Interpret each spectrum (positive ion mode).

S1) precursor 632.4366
ABUNDANT: 81.0709 [C6H9+], 93.0701 [C7H9+], 95.0502 [C6H7O+], 95.0865 [C7H11+], 105.0701 [C8H9+], 107.0869, 109.1025, 119.0859 [C9H11+], 121.1027, 123.1184, 133.1029, 145.1033, 147.1189, 165.1276 [C11H17O+], 350.3068 [C22H40NO2+], 352.3212 [C22H42NO2+], 353.3316 | LESS ABUNDANT: 75.0450 [C3H7O2+], 109.0662, 159.1186, 193.1223 [C12H17O2+], 447.3571
Ion formula probably C33H62NO10+. Observed at 6.3 min.

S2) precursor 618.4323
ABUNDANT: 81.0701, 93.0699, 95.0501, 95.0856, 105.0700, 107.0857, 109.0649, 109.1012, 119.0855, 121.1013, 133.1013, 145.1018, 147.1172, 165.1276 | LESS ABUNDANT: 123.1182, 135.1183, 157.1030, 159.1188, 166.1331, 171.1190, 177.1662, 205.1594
By mass alone: 165.1276 C11H17O+, 147.1172 C11H15+, 145.1018 C11H13+, 133.1013 C10H13+, 119.0855 C9H11+, 109.1012 C8H13+, 109.0649 C7H9O+, 107.0857 C8H11+, 105.0700 C8H9+, 95.0856 C7H11+, 93.0699 C7H9+, 81.0701 C6H9+. No formula scored well. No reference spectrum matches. Observed at 6.2 min.

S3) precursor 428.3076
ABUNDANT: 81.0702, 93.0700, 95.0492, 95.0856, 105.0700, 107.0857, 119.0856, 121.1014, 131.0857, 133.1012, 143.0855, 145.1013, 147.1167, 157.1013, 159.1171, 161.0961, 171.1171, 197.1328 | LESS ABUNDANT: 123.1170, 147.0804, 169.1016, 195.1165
By mass alone: 171.1171 C13H15+, 169.1016 C13H13+, 159.1171 C12H15+, 157.1013 C12H13+, 147.1167 C11H15+, 145.1013 C11H13+, 143.0855 C11H11+, 133.1012 C10H13+, 131.0857 C10H11+, 123.1170 C9H15+, 119.0856 C9H11+, 107.0857 C8H11+, 105.0700 C8H9+, 95.0856 C7H11+, 95.0492 C6H7O+, 93.0700 C7H9+, 81.0702 C6H9+. No formula scored well. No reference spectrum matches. Observed at 6.2 min.

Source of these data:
Organism or sample type: Zea mays
Instrument: Q-Exactive
Preparation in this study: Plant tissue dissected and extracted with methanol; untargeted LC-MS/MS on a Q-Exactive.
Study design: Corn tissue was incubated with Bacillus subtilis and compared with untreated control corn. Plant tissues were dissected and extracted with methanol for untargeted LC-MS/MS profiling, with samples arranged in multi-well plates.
Material: corn plant tissue
Extract: methanol
Treatment: untreated control
Dataset: Corn-Bacillus Interaction V
MassIVE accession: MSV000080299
